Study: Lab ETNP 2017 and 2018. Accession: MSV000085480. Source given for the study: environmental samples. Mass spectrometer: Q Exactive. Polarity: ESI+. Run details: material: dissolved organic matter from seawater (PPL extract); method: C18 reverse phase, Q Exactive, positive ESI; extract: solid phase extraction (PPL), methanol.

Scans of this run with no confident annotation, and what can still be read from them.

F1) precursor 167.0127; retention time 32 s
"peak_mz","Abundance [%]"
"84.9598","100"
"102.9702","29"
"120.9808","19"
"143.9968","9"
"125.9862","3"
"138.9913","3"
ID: Likely inorganic or metal-containing ion.

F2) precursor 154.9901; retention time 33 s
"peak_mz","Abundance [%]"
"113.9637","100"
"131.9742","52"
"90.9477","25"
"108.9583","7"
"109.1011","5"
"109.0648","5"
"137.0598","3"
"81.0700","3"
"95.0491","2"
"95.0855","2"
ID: Reads as iron adduct ion (FeC4H7N2O+).

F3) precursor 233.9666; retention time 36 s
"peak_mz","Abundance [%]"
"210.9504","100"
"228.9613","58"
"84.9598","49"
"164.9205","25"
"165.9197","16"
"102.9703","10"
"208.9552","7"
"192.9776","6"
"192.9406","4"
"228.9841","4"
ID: Likely inorganic or metal-containing ion.

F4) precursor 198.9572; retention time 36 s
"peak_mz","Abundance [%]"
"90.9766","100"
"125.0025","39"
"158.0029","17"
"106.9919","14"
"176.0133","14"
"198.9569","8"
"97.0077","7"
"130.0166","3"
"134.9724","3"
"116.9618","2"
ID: Likely inorganic or metal-containing ion. This scan alone may not settle the call.

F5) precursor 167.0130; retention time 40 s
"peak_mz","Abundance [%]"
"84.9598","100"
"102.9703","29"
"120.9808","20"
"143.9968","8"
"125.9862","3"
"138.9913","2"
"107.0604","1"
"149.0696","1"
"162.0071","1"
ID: Likely inorganic or metal-containing ion.

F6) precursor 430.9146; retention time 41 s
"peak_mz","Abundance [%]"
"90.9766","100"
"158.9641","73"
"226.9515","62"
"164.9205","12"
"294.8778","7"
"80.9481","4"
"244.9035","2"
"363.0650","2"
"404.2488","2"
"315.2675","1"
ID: Reads as salt cluster ion (C6H6O12Na7+).

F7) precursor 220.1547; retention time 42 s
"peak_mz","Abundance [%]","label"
"220.1545","100","C10H22NO4+ (precursor)"
"146.1175","27","C7H16NO2+ (loss of C3H6O2)"
"132.1019","24","C6H14NO2+ (loss of C4H8O2)"
"113.0596","23","C6H9O2+ (loss of C4H13NO2)"
"102.0913","20","C5H12NO+ (loss of C5H10O3)"
"88.0758","19","C4H10NO+ (loss of C6H12O3)"
"202.1434","13","C10H20NO3+ (loss of H2O)"
"99.0442","11","C5H7O2+ (loss of C5H15NO2)"
"97.0647","10","C6H9O+ (loss of C4H13NO3)"
"126.0915","10","C7H12NO+ (loss of C3H10O3)"
ID: Ion C10H22NO4+, likely [M+H]+ of C10H21NO4; structure open.

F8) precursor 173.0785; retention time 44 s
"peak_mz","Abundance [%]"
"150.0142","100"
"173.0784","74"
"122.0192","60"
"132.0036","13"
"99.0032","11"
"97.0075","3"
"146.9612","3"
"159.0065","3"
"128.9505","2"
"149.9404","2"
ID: Composition C6H14NaO4+; not identified further. Another ion of the same compound would help confirm this. Much of the strong signal is not assigned to this ion.

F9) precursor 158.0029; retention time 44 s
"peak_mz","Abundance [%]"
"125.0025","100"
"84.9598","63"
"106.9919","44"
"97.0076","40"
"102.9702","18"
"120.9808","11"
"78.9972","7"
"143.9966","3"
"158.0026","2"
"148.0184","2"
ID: Reads as calcium adduct ion (CaC6H4N3+).

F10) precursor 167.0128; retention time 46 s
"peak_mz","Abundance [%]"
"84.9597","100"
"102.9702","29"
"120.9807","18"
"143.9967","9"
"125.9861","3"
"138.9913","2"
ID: Likely inorganic or metal-containing ion.

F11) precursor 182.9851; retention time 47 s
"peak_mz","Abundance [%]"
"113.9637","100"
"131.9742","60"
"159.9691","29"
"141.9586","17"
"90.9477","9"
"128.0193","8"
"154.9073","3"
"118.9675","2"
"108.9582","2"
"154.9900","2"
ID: Likely inorganic or metal-containing ion. This scan alone may not settle the call.

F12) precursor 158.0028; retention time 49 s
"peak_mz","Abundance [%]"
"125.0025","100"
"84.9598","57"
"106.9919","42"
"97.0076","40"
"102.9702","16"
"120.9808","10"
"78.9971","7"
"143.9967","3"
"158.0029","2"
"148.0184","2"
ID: Reads as calcium adduct ion (CaC6H4N3+).

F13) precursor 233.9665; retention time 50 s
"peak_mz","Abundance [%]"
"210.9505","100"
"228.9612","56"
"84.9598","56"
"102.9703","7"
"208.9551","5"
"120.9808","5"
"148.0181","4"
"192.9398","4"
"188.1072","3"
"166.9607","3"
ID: Likely inorganic or metal-containing ion.

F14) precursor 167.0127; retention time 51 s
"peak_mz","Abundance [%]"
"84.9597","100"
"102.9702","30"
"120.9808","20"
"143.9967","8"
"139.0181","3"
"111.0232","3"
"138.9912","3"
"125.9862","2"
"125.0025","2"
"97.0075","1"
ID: Likely inorganic or metal-containing ion.

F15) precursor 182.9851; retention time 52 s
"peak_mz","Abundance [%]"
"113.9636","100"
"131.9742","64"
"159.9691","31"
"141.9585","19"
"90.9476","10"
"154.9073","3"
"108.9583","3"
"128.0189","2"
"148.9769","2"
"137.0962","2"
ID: Likely inorganic or metal-containing ion.

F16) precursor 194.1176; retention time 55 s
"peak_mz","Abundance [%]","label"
"194.1175","100","C11H16NO2+ (precursor)"
"135.0440","52","C8H7O2+ (loss of C3H9N)"
"170.9730","24",""
"141.9703","12",""
"142.9781","11",""
"82.9334","5",""
"107.0491","4","C7H7O+ (loss of C4H9NO)"
"118.9544","3",""
"147.9569","3",""
"156.9576","3",""
ID: Composition C11H16NO2+; not identified further. This scan alone may not settle the call.

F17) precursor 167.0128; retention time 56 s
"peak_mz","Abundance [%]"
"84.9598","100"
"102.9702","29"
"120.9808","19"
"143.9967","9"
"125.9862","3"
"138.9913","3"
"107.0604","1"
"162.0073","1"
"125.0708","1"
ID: Likely inorganic or metal-containing ion.

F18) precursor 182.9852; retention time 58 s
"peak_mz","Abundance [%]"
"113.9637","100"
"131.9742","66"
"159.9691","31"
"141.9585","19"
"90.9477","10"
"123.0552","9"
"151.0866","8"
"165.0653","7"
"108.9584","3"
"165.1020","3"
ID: Likely inorganic or metal-containing ion.

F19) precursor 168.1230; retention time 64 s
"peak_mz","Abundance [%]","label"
"89.0597","100","C4H9O2+ from *CCOCCO"
"151.0965","49","C6H15O4+ (loss of NH3)"
"133.0859","11","C6H13O3+ (loss of H2O + NH3)"
"84.9598","9",""
"107.0703","6","C4H11O3+ from *OCCOCCO"
"102.9702","3",""
"85.9632","2",""
"120.9809","2",""
ID: [M+NH4]+ of C6H14O4, probably Triethylene glycol, OCCOCCOCCO. Class: Organooxygen compounds.
Possible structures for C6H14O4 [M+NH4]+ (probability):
- 0.81 Triethylene glycol, OCCOCCOCCO
- 0.19 not listed

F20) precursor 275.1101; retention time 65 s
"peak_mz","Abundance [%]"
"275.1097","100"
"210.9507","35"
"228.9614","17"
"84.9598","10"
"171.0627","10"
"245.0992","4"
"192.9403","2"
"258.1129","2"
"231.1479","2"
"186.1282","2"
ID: Tentative composition C10H20NaO7+. This scan alone may not settle the call.

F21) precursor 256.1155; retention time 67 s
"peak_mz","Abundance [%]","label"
"238.1050","100","C10H17NNaO4+ (loss of H2O)"
"256.1163","72","C10H19NNaO5+ (precursor)"
"206.0788","34",""
"238.1411","14",""
"215.0892","12","C8H16NaO5+ (loss of C2H3N)"
"232.9286","11",""
"187.0465","8",""
"250.9391","6",""
"215.0426","6",""
"204.9338","6",""
ID: Tentative composition C10H19NNaO5+. This scan alone may not settle the call.

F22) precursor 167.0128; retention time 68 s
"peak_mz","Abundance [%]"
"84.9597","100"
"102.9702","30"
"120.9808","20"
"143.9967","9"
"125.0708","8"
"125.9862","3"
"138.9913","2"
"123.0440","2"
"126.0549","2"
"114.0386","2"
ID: Likely inorganic or metal-containing ion.

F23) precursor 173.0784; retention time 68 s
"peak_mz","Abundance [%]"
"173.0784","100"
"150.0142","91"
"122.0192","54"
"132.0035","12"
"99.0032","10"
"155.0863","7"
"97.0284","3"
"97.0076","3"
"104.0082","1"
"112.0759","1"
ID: Tentative composition C6H14NaO4+. This scan alone may not settle the call. Much of the strong signal is not assigned to this ion.

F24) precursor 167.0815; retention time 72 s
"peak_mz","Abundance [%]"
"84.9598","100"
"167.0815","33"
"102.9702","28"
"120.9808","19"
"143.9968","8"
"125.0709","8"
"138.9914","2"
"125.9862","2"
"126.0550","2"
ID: Tentative composition C8H11N2O2+. This scan alone may not settle the call. Much of the strong signal is not assigned to this ion.

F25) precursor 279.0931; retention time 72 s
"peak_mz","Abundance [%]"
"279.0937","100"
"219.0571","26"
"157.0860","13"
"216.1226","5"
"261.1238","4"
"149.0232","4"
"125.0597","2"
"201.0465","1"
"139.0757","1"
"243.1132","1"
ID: Composition C18H16OP+; not identified further.

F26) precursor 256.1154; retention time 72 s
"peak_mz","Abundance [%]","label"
"238.1051","100","C10H17NNaO4+ (loss of H2O)"
"256.1161","76","C10H19NNaO5+ (precursor)"
"206.0788","36",""
"215.0890","16","C8H16NaO5+ (loss of C2H3N)"
"238.1402","10",""
"250.9380","6",""
"232.9281","6",""
"176.9384","3",""
"220.0967","2",""
"204.9333","2",""
ID: Tentative composition C10H19NNaO5+.

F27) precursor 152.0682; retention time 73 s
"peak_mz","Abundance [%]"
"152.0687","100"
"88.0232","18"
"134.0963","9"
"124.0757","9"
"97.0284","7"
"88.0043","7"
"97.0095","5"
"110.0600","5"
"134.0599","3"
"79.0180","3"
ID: Composition C6H11NNaO2+; not identified further. Another ion of the same compound would help confirm this.

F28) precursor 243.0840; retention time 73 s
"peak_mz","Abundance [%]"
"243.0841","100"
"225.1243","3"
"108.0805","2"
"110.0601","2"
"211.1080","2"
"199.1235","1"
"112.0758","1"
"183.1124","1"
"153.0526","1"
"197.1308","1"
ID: By mass alone: 112.0758 C6H10NO+, 110.0601 C6H8NO+, 108.0805 C7H10N+.

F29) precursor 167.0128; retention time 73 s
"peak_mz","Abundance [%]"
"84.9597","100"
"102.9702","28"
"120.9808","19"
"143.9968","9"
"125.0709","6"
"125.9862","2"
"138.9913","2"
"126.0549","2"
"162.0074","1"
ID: Likely inorganic or metal-containing ion.

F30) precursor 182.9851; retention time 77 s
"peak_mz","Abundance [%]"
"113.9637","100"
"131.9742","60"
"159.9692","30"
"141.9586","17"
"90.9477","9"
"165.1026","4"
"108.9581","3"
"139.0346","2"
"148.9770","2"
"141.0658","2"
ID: Likely inorganic or metal-containing ion. This scan alone may not settle the call.

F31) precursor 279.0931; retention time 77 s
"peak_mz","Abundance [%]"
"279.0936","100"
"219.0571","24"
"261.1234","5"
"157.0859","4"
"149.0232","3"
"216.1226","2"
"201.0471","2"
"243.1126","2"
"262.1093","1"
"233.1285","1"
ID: Tentative composition C18H16OP+.

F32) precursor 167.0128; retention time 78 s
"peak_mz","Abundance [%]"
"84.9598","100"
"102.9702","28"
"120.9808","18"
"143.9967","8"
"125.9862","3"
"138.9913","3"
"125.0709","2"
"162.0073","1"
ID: Likely inorganic or metal-containing ion.

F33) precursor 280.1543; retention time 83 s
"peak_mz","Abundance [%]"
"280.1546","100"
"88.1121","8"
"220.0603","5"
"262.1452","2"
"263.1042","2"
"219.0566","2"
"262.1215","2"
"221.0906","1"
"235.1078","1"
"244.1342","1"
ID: Composition C15H22NO4+; not identified further.

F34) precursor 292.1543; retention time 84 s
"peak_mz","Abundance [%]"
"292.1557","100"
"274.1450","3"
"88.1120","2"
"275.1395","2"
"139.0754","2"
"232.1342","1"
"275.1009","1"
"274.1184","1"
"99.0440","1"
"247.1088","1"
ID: Tentative composition C16H22NO4+.
